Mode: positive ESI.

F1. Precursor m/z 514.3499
strong (>30%): 89.060 99.044 [C5H7O2+] 140.107 [C8H14NO+] 157.134 [C8H17N2O+] 309.217 [C17H29N2O3+] 327.228 [C17H31N2O4+ (loss of C9H17NO3)]
medium (5-30%): 87.044 [C4H7O2+] 95.086 [C7H11+] 99.080 [C6H11O+] 103.039 [C4H7O3+] 117.055 [C5H9O3+] 133.086 139.123 [C8H15N2+] 154.123 [C9H16NO+] 158.118 [C8H16NO2+] 170.118 [C9H16NO2+] 171.149 [C9H19N2O+] 177.112 187.133 [C10H19O3+] 291.207 [C17H27N2O2+] 292.191 [C17H26NO3+] 341.244 [C18H33N2O4+ (loss of C8H15NO3)]
weak (<5%): 81.070 [C6H9+] 97.102 143.107 [C8H15O2+] 259.154 [C13H23O5+] 323.234 497.295
Annotation: Best ion formula, uncertain: C26H48N3O7+. Estimated probability 0.82. Eluted at 382 s.

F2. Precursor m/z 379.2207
strong (>30%): 379.220 [precursor]
medium (5-30%): 191.115 [C9H16N2NaO+ (loss of C9H16O4)] 210.110 [C9H17NNaO3+ (loss of C9H15NO2)]
weak (<5%): 81.069 87.044 95.049 107.086 [C8H11+] 108.888 109.064 [C7H9O+] 109.101 [C8H13+] 117.091 [C6H13O2+] 123.980 133.101 [C10H13+] 137.059 151.075 152.079 169.086 [C9H13O3+] 191.017 192.099 [C9H15NNaO2+ (loss of C9H17NO3)] 193.143 [C9H21O4+ (loss of C9H11N2NaO)] 194.115 [C9H17NNaO2+ (loss of C9H15NO3)] 194.146 208.132 209.126 [C9H18N2NaO2+ (loss of C9H14O3)] 211.093 222.145 229.124 276.193 [C15H27NNaO2+ (loss of C3H5NO3)]
Annotation: C18H32N2NaO5+; most likely C18H32N2O5 as [M+Na]+. No structure assigned. Estimated probability 0.87. Eluted at 393 s.

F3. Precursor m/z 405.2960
strong (>30%): 140.107 [C8H14NO+] 158.118 [C8H16NO2+]
medium (5-30%): 95.086 [C7H11+] 292.191 [C17H26NO3+ (loss of C3H15NO3)] 310.201 [C17H28NO4+ (loss of C3H13NO2)] 328.212 [C17H30NO5+ (loss of C3H11NO)]
weak (<5%): 97.101 [C7H13+] 123.081 125.096 159.102 170.118 186.149 189.112 373.178
Annotation: C20H41N2O6+; most likely C20H37NO6 as [M+NH4]+. No structure assigned. Estimated probability 0.73. Eluted at 403 s.

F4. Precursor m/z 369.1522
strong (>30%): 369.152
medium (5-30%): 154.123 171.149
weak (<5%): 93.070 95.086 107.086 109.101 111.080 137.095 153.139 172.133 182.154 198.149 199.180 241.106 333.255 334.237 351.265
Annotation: Ion formula C16H26NaO8+; adduct and structure open. This ion alone may not settle the call. Eluted at 404 s.

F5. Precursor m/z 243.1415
strong (>30%): 167.089 [C10H15S+ (loss of C3H8O2)] 243.141 [precursor]
medium (5-30%): 107.086 [C8H11+ (loss of C5H12O2S)] 109.101 [C8H13+ (loss of C5H10O2S)] 111.026 [C6H7S+ (loss of C7H16O2)] 133.101 [C10H13+ (loss of C3H10O2S)] 147.117 [C11H15+ (loss of C2H8O2S)] 161.132 [C12H17+ (loss of CH6O2S)] 162.136 193.122 [C12H17O2+ (loss of CH6S)] 225.148
weak (<5%): 81.070 [C6H9+ (loss of C7H14O2S)] 93.070 95.086 [C7H11+ (loss of C6H12O2S)] 97.011 [C5H5S+ (loss of C8H18O2)] 97.065 [C6H9O+ (loss of C7H14OS)] 105.070 [C8H9+ (loss of C5H14O2S)] 119.086 [C9H11+ (loss of C4H12O2S)] 121.101 [C9H13+ (loss of C4H10O2S)] 123.080 139.076 [C8H11O2+ (loss of C5H12S)] 175.112 [C12H15O+ (loss of CH8OS)] 179.143 [C12H19O+ (loss of CH4OS)] 180.146 190.131 207.138 [C13H19O2+ (loss of H4S)] 208.142 226.152
Annotation: Best ion formula, uncertain: C13H23O2S+. A better scan would help confirm this. Estimated probability 0.85. Eluted at 391 s.

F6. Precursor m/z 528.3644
strong (>30%): 154.123 [C9H16NO+] 171.149 [C9H19N2O+] 341.244 [C18H33N2O4+ (loss of C9H17NO3)]
medium (5-30%): 153.139 [C9H17N2+] 170.118 [C9H16NO2+] 305.223 [C18H29N2O2+] 306.207 [C18H28NO3+] 323.233 [C18H31N2O3+]
weak (<5%): 89.060 95.086 99.044 103.039 109.101 [C8H13+] 125.096 133.086 137.096 152.107 168.139 172.133 [C9H18NO2+] 173.117 324.217
Annotation: C27H50N3O7+; most likely C27H49N3O7 as [M+H]+. No structure assigned. A better scan would help confirm this. Estimated probability 0.80. Eluted at 404 s.

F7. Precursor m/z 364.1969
strong (>30%): 111.044 [C6H7O2+] 129.055 [C6H9O3+] 147.065 [C6H11O4+] 201.112 [C10H17O4+ (loss of C6H13NO4)]
medium (5-30%): 101.060 [C5H9O2+] 183.102 [C10H15O3+ (loss of C6H15NO5)] 329.160 [C16H25O7+ (loss of H2O + NH3)]
weak (<5%): 83.049 219.123 311.149 347.170
Annotation: [M+NH4]+ of C16H26O8; a weak lead is 6-[4-(5-carboxypentanoyloxy)butoxy]-6-oxohexanoic acid, O=C(O)CCCCC(=O)OCCCCOC(=O)CCCCC(=O)O or something close to it. Class: Carboxylic acids and derivatives. Estimated probability 0.51. Eluted at 398 s.
Ranked candidates for C16H26O8 [M+NH4]+: 6-[4-(5-carboxypentanoyloxy)butoxy]-6-oxohexanoic acid, O=C(O)CCCCC(=O)OCCCCOC(=O)CCCCC(=O)O: 41%; 6-[3-(5-carboxypentanoyloxy)butoxy]-6-oxohexanoic acid, CC(CCOC(=O)CCCCC(=O)O)OC(=O)CCCCC(=O)O: 15%; something else: 44%

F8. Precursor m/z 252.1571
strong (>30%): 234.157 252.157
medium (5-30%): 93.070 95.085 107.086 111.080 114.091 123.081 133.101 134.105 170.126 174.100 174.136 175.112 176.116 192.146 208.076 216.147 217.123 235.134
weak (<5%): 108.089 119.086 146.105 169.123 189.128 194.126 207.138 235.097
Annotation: Ion formula C12H23NNaO3+; adduct and structure open. This ion alone may not settle the call. Eluted at 406 s.

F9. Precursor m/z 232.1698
strong (>30%): 232.170 [precursor]
medium (5-30%): 88.076 [C4H10NO+ (loss of C11H12)] 106.086 171.138 189.115 [C12H15NO+•]
weak (<5%): 93.070 [C7H9+ (loss of C8H13NO)] 95.086 [C7H11+ (loss of C8H11NO)] 100.076 [C5H10NO+ (loss of C10H12)] 102.091 [C5H12NO+ (loss of C10H10)] 107.086 [C8H11+ (loss of C7H11NO)] 109.101 [C8H13+ (loss of C7H9NO)] 119.086 [C9H11+ (loss of C6H11NO)] 121.101 [C9H13+ (loss of C6H9NO)] 127.075 137.097 [C9H13O+ (loss of C6H9N)] 137.133 [C10H17+ (loss of C5H5NO)] 146.097 [C10H12N+ (loss of C5H10O)] 155.107 161.083 161.133 [C12H17+ (loss of C3H5NO)] 165.091 174.091 [C11H12NO+ (loss of C4H10)] 179.143 [C12H19O+ (loss of C3H3N)] 190.122 [C12H16NO+ (loss of C3H6)] 197.117 197.154 214.180 215.128
Annotation: Best ion formula, uncertain: C15H22NO+. Estimated probability 0.67. Eluted at 395 s.

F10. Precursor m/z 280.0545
strong (>30%): 119.086 [C9H11+ (loss of CH8BrNO3)] 123.080 [C8H11O+ (loss of C2H8BrNO2)] 147.080 [C10H11O+ (loss of H8BrNO2)] 165.091 183.102 263.028 [C10H16BrO3+ (loss of NH3)]
medium (5-30%): 81.070 [C6H9+ (loss of C4H10BrNO3)] 95.086 [C7H11+ (loss of C3H8BrNO3)] 99.044 [C5H7O2+ (loss of C5H12BrNO)] 105.070 [C8H9+ (loss of C2H10BrNO3)] 137.096 [C9H13O+ (loss of CH6BrNO2)] 155.107 [C9H15O2+ (loss of CH4BrNO)] 245.017 [C10H14BrO2+ (loss of H2O + NH3)]
weak (<5%): 83.049 91.054 93.070 [C7H9+ (loss of C3H10BrNO3)] 95.049 100.076 109.101 121.101 125.060 127.075 141.091 186.975 217.023 227.006 239.069 280.054 [precursor]
Annotation: C10H19BrNO3+; most likely C10H15BrO3 as [M+NH4]+. No structure assigned. Estimated probability 0.91. Eluted at 387 s.

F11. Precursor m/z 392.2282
strong (>30%): 89.060 [C4H9O2+] 149.023 [C8H5O3+] 150.027 201.112 [C10H17O4+ (loss of C8H17NO4)]
medium (5-30%): 85.065 [C5H9O+] 87.044 [C4H7O2+] 95.085 [C7H11+] 101.060 [C5H9O2+] 103.075 [C5H11O2+] 111.044 [C6H7O2+] 129.055 [C6H9O3+] 133.086 [C6H13O3+] 140.107 [C8H14NO+] 147.065 [C6H11O4+] 158.117 [C8H16NO2+] 165.091 [C10H13O2+] 167.034 [C8H7O4+] 177.112 [C8H17O4+] 183.102 [C10H15O3+] 279.187 329.160 [C16H25O7+ (loss of C2H9NO)] 360.214 374.125
weak (<5%): 95.049 [C6H7O+] 113.060 [C6H9O2+] 168.039 191.128 [C9H19O4+] 264.090
Annotation: Best ion formula, uncertain: C18H34NO8+. Estimated probability 0.57. Eluted at 398 s.

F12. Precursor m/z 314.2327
strong (>30%): 83.049 [C5H7O+] 95.086 [C7H11+] 97.065 [C6H9O+] 99.044 [C5H7O2+] 107.086 [C8H11+] 126.091 [C7H12NO+ (loss of C10H20O3)] 137.096 [C9H13O+ (loss of C8H19NO3)] 139.112 [C9H15O+ (loss of C8H17NO3)] 140.107 [C8H14NO+ (loss of C9H18O3)] 144.102 [C7H14NO2+ (loss of C10H18O2)] 144.138 [C8H18NO+ (loss of C9H14O3)] 153.091 [C9H13O2+ (loss of C8H19NO2)] 154.123 [C9H16NO+ (loss of C8H16O3)] 155.107 [C9H15O2+ (loss of C8H17NO2)] 156.111 158.118 [C8H16NO2+ (loss of C9H16O2)] 215.143 [C15H19O+ (loss of C2H13NO3)] 233.154 [C15H21O2+ (loss of C2H11NO2)] 251.164 [C15H23O3+ (loss of C2H9NO)] 279.126 279.155
medium (5-30%): 93.070 [C7H9+] 109.065 [C7H9O+] 109.101 [C8H13+] 139.075 [C8H11O2+ (loss of C9H21NO2)] 140.116 173.096 297.170
Annotation: Ion formula C17H32NO4+; adduct and structure open. A better scan would help confirm this. Estimated probability 0.95. Eluted at 406 s.

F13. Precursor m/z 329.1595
strong (>30%): 101.060 [C5H9O2+] 111.044 [C6H7O2+] 129.055 [C6H9O3+] 140.107 141.111 147.065 [C6H11O4+ (loss of C10H14O3)] 158.118 201.112 [C10H17O4+ (loss of C6H8O3)]
medium (5-30%): 83.049 [C5H7O+] 95.086 [C7H11+] 96.089 97.101 [C7H13+] 98.105 98.984 155.107 [C9H15O2+ (loss of C7H10O5)] 159.121 173.117 [C9H17O3+ (loss of C7H8O4)] 183.102 [C10H15O3+ (loss of C6H10O4)] 293.195
weak (<5%): 99.044 [C5H7O2+] 107.086 109.101 112.076 123.081 [C8H11O+] 125.096 [C8H13O+] 137.060 [C8H9O2+ (loss of C8H16O5)] 276.161 311.204
Annotation: Best ion formula, uncertain: C16H25O7+. Possibly formed in the source. Estimated probability 0.86. Eluted at 401 s.

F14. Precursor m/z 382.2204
strong (>30%): 350.194 [C17H29NNaO5+ (loss of CH4O)] 382.221 [precursor]
medium (5-30%): 115.075 [C6H11O2+] 195.099 [C9H16NaO3+ (loss of C9H17NO3)] 210.110 [C9H17NNaO3+ (loss of C9H16O3)]
weak (<5%): 85.064 93.069 97.064 109.064 154.122 194.116 196.093 197.077 224.125 339.265 347.148 347.186 365.159
Annotation: Best ion formula, uncertain: C18H33NNaO6+. This ion alone may not settle the call. Estimated probability 0.62. Eluted at 408 s.

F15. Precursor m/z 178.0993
strong (>30%): 83.086 [C6H11+ (loss of C2H6ClNO)] 97.101 [C7H13+ (loss of CH4ClNO)] 178.099 [precursor]
medium (5-30%): 86.060 [C4H8NO+ (loss of C4H9Cl)] 100.076 [C5H10NO+ (loss of C3H7Cl)] 100.112 [C6H14N+ (loss of C2H3ClO)] 107.086 125.096 142.123 [C8H16NO+ (loss of HCl)]
weak (<5%): 79.054 [C6H7+ (loss of C2H10ClNO)] 81.070 [C6H9+ (loss of C2H8ClNO)] 83.049 84.081 88.076 91.054 98.097 119.049 119.085 122.096 124.112 143.107
Annotation: [M+H]+ of C8H16ClNO; best candidate, uncertain: 8-chlorooctanamide, NC(=O)CCCCCCCCl. Class: Fatty Acyls. Estimated probability 0.64. Eluted at 404 s.
Ranked candidates for C8H16ClNO [M+H]+: 8-chlorooctanamide, NC(=O)CCCCCCCCl: 64%; something else: 36%

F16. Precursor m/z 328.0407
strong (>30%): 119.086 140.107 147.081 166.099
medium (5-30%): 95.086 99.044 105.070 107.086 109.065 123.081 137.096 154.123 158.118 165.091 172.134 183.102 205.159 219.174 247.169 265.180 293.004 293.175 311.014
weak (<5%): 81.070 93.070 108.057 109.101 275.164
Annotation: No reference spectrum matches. Tentative formulas, best first: C14H15ClNO4S+, score 0.44. Low-mass fragments fit 123.081 C8H11O+, 119.086 C9H11+, 109.065 C7H9O+, 107.086 C8H11+, 105.070 C8H9+, 99.044 C5H7O2+, 95.086 C7H11+. Eluted at 412 s.

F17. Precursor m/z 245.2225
strong (>30%): 147.117 183.138 200.165 [C11H22NO2+ (loss of C2H7N)]
medium (5-30%): 81.070 [C6H9+ (loss of C7H20N2O2)] 85.065 [C5H9O+ (loss of C8H20N2O)] 95.086 [C7H11+ (loss of C6H18N2O2)] 97.065 [C6H9O+ (loss of C7H20N2O)] 99.081 [C6H11O+ (loss of C7H18N2O)] 105.070 [C8H9+ (loss of C5H20N2O2)] 107.086 [C8H11+ (loss of C5H18N2O2)] 119.086 [C9H11+ (loss of C4H18N2O2)] 121.101 [C9H13+ (loss of C4H16N2O2)] 123.080 [C8H11O+ (loss of C5H18N2O)] 123.117 [C9H15+ (loss of C4H14N2O2)] 165.128 201.149 227.107
weak (<5%): 83.086 91.054 93.070 [C7H9+ (loss of C6H20N2O2)] 109.101 [C8H13+ (loss of C5H16N2O2)] 135.117 [C10H15+ (loss of C3H14N2O2)] 137.133 149.097 167.107 185.097 199.112 227.146
Annotation: Best ion formula, uncertain: C13H29N2O2+. This ion alone may not settle the call. Estimated probability 0.75. Eluted at 382 s.

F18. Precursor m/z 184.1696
strong (>30%): 83.086 [C6H11+ (loss of C5H11NO)] 113.107 149.132 [C11H17+ (loss of H2O + NH3)] 167.143 [C11H19O+ (loss of NH3)] 184.169 [precursor]
medium (5-30%): 81.070 [C6H9+ (loss of C5H13NO)] 93.070 [C7H9+ (loss of C4H13NO)] 95.086 [C7H11+ (loss of C4H11NO)] 96.081 [C6H10N+ (loss of C5H12O)] 97.065 [C6H9O+ (loss of C5H13N)] 97.101 [C7H13+ (loss of C4H9NO)] 100.076 [C5H10NO+ (loss of C6H12)] 107.085 [C8H11+ (loss of C3H11NO)] 109.101 [C8H13+ (loss of C3H9NO)] 110.060 111.081 [C7H11O+ (loss of C4H11N)] 114.092 [C6H12NO+ (loss of C5H10)] 121.101 [C9H13+ (loss of C2H9NO)] 124.076 124.084 128.107 [C7H14NO+ (loss of C4H8)] 138.091 139.123 141.139 142.050 142.086 152.071 166.086
Annotation: Ion formula C11H22NO+; adduct and structure open. Estimated probability 1.00. Eluted at 403 s.
Ranked candidates for C11H23NO2 [M+H-H2O]+: 3-hydroxyundecanamide, CCCCCCCCC(O)CC(N)=O: 5%; something else: 95%

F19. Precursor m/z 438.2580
strong (>30%): 378.225 [C19H33NNaO5+ (loss of CH4N2O)] 438.258 [precursor]
medium (5-30%): 208.131 [C10H19NNaO2+] 210.110 [C9H17NNaO3+] 224.126 [C10H19NNaO3+] 237.121 [C10H18N2NaO3+] 251.137 [C11H20N2NaO3+ (loss of C9H17NO3)]
weak (<5%): 89.060 95.049 154.122 194.115 [C9H17NNaO2+] 211.094 252.156 253.180 395.250 406.219
Annotation: C20H37N3NaO6+; most likely C20H37N3O6 as [M+Na]+. No structure assigned. This ion alone may not settle the call. Estimated probability 0.77. Eluted at 397 s.

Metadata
Source given for the study: environmental samples
Mass spectrometer: Q Exactive
Study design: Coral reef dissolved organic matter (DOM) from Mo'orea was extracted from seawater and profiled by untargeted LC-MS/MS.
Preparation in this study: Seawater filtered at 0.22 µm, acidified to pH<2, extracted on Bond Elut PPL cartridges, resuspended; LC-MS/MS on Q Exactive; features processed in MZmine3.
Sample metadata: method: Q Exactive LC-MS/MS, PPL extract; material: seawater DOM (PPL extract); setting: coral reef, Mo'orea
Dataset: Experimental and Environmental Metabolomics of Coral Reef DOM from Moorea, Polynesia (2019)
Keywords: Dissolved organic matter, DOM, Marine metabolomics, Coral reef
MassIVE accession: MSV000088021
